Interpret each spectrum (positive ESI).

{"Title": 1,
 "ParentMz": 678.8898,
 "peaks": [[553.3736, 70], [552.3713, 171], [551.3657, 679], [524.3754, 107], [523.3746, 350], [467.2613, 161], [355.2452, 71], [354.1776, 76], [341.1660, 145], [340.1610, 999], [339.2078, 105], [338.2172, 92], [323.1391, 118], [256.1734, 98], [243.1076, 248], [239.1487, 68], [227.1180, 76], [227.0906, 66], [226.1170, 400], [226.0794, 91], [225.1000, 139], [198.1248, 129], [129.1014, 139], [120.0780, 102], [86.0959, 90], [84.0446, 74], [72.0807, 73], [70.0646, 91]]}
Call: Fragments with one fitting formula: 86.0959 C5H12N+, 84.0446 C4H6NO+, 72.0807 C4H10N+, 70.0646 C4H8N+. Eluted at 232 s.

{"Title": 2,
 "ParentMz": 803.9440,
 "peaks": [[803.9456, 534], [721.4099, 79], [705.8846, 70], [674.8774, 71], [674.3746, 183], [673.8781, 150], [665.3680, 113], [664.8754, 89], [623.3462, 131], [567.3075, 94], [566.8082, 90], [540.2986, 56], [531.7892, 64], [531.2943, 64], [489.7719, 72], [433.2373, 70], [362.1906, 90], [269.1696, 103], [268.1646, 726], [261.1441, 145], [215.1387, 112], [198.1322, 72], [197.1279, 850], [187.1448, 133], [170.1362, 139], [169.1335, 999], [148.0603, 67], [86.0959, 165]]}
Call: Fragments with one fitting formula: 169.1335 C9H17N2O+, 86.0959 C5H12N+. Possible markers: 86.0959 (leucine or isoleucine immonium). Eluted at 239 s.

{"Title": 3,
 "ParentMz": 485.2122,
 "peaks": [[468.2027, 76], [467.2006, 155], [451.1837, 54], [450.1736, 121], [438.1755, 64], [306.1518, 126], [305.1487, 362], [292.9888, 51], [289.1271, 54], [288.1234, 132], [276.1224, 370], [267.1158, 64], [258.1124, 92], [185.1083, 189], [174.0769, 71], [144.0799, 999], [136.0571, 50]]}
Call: Tentative formulas, best first: C22H33N2O10+ 0.58. If right, neutral C22H32N2O10, [M+H]+. Under C22H33N2O10+: fragments: 467.2006 C22H31N2O9+, 450.1736 C22H28NO9+, 438.1755 C21H28NO9+, 305.1487 C16H21N2O4+, 288.1234 C16H18NO4+, 276.1224 C15H18NO4+, 267.1158 C9H19N2O7+, 258.1124 C15H16NO3+, 144.0799 C10H10N+. Precursor loses H2O to 467.2006, H2O + NH3 to 450.1736, C6H12O6 to 305.1487. Eluted at 71 s.

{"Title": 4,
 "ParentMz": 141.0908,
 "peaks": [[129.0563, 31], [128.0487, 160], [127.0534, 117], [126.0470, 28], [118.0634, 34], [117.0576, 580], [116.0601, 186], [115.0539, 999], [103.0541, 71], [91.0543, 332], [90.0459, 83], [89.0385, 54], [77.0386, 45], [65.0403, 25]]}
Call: Ion formula probably C8H13O2+. This ion alone may not settle the call. Much of the strong signal is not assigned to this ion. Eluted at 78 s.

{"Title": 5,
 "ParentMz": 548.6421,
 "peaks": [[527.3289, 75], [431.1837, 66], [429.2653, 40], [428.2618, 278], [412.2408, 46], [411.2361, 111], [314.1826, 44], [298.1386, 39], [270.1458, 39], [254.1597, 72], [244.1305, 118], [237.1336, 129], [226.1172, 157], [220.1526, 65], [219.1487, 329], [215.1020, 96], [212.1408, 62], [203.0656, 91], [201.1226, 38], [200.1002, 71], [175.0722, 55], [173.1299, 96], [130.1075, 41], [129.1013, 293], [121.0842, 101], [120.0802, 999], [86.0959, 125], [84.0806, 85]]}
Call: Fragments with one fitting formula: 120.0802 C8H10N+, 86.0959 C5H12N+, 84.0806 C5H10N+. Possible markers: 120.0802 (phenylalanine immonium). Eluted at 246 s.

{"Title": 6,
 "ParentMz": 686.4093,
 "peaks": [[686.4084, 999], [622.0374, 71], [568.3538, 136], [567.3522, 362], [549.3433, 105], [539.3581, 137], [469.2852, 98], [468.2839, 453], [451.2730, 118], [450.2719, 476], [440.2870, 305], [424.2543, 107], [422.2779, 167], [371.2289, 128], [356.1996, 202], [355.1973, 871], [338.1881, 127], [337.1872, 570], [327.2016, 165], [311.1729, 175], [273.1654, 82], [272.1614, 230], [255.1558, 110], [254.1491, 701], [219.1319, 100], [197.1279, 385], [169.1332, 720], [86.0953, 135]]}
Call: Fragments with one fitting formula: 86.0953 C5H12N+. Possible markers: 86.0953 (leucine or isoleucine immonium). Eluted at 212 s.

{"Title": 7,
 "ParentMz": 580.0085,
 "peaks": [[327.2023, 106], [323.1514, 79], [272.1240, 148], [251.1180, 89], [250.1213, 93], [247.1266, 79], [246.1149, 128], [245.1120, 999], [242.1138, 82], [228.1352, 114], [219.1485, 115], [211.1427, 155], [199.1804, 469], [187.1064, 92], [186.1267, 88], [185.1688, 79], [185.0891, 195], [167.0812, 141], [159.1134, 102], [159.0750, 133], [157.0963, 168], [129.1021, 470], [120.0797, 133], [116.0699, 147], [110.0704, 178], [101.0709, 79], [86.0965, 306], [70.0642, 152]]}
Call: Fragments with one fitting formula: 129.1021 C6H13N2O+, 120.0797 C8H10N+, 116.0699 C5H10NO2+, 110.0704 C5H8N3+, 101.0709 C4H9N2O+, 86.0965 C5H12N+, 70.0642 C4H8N+. Possible markers: 110.0704 (histidine immonium), 86.0965 (leucine or isoleucine immonium), 70.0642 (proline immonium). Eluted at 228 s.

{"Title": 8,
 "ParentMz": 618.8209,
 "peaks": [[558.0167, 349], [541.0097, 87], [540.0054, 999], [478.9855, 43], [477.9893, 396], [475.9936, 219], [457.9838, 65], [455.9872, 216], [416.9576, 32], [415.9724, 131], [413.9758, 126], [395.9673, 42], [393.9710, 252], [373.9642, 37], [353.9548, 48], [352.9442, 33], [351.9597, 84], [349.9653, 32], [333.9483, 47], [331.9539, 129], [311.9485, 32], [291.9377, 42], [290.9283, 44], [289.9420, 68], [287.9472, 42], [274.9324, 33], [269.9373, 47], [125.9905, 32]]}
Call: Reads as inorganic or metal-containing ion. Eluted at 195 s.

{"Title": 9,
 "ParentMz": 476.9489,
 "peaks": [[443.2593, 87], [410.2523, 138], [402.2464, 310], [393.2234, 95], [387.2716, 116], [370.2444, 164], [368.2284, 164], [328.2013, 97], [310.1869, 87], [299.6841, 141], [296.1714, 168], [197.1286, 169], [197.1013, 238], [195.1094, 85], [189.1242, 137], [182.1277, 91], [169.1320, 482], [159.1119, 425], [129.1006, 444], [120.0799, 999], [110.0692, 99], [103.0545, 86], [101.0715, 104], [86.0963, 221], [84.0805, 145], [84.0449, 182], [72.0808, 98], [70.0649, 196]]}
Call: Fragments with one fitting formula: 120.0799 C8H10N+, 103.0545 C8H7+, 101.0715 C4H9N2O+, 86.0963 C5H12N+, 84.0805 C5H10N+, 84.0449 C4H6NO+, 72.0808 C4H10N+, 70.0649 C4H8N+. Possible markers: 120.0799 (phenylalanine immonium), 86.0963 (leucine or isoleucine immonium), 84.0449 (glutamate or glutamine fragment). Eluted at 241 s.

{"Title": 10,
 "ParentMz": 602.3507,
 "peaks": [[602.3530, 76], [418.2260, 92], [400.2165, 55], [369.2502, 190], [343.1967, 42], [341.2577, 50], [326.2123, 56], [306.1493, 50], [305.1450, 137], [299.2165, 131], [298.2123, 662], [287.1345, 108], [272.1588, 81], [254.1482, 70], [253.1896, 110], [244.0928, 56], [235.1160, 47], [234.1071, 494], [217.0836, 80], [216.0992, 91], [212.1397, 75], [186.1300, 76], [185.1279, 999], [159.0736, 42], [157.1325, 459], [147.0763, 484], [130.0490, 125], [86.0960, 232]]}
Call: Fragments with one fitting formula: 130.0490 C5H8NO3+, 86.0960 C5H12N+. Possible markers: 86.0960 (leucine or isoleucine immonium). Eluted at 194 s.

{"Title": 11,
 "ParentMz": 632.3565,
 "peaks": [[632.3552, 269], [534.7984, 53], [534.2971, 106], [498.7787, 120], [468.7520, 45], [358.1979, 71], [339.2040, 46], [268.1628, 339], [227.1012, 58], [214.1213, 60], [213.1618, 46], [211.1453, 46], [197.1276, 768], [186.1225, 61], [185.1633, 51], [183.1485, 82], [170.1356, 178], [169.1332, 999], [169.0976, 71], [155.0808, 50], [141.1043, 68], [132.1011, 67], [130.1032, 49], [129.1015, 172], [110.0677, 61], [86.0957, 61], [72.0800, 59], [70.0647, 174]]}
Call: Fragments with one fitting formula: 86.0957 C5H12N+, 72.0800 C4H10N+, 70.0647 C4H8N+. Possible markers: 70.0647 (proline immonium). Eluted at 226 s.

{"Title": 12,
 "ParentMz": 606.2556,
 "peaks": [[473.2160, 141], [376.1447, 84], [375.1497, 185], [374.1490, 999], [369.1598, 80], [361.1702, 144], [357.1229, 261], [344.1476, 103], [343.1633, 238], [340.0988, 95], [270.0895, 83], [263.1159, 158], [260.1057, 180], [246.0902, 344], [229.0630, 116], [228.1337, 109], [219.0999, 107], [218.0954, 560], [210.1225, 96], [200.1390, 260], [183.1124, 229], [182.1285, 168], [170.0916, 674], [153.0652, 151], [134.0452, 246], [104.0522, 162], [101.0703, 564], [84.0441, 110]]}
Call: Fragments with one fitting formula: 101.0703 C4H9N2O+, 84.0441 C4H6NO+. Eluted at 89 s.

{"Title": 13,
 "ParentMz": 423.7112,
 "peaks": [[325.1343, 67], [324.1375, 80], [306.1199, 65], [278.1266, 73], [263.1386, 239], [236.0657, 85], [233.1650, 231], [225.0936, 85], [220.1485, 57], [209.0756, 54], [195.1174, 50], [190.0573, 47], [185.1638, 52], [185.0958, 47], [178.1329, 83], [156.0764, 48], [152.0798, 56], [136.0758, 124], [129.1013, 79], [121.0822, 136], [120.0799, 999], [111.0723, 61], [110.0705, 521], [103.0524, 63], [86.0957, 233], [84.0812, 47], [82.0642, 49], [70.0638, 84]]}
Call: Fragments with one fitting formula: 136.0758 C8H10NO+, 120.0799 C8H10N+, 86.0957 C5H12N+, 70.0638 C4H8N+. Possible markers: 120.0799 (phenylalanine immonium), 86.0957 (leucine or isoleucine immonium). Eluted at 230 s.

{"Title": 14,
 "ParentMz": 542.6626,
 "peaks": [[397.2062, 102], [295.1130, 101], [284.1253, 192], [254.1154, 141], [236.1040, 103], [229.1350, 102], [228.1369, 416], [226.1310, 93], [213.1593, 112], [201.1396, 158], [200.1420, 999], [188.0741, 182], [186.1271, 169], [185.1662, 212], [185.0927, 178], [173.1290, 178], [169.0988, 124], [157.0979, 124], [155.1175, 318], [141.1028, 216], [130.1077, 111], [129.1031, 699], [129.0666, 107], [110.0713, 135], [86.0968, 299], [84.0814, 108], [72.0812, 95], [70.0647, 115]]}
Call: Fragments with one fitting formula: 141.1028 C7H13N2O+, 86.0968 C5H12N+, 84.0814 C5H10N+, 72.0812 C4H10N+, 70.0647 C4H8N+. Possible markers: 86.0968 (leucine or isoleucine immonium). Eluted at 236 s.

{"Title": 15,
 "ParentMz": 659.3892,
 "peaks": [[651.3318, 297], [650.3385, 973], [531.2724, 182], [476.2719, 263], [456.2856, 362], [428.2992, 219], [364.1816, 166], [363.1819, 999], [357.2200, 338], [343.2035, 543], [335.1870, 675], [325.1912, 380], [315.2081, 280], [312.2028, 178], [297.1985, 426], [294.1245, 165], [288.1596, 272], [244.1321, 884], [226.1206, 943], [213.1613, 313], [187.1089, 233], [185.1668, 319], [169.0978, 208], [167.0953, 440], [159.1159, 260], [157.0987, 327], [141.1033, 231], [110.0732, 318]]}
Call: Fragments with one fitting formula: 159.1159 C12H15+. Eluted at 235 s.

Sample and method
Source given for the study: food metagenome
MS platform: maXis
Method: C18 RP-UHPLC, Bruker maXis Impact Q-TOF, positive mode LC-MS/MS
Extract: ethanol
Material: food and beverage
Dataset: Global Foodomics dataset 3500
Keywords: food
MassIVE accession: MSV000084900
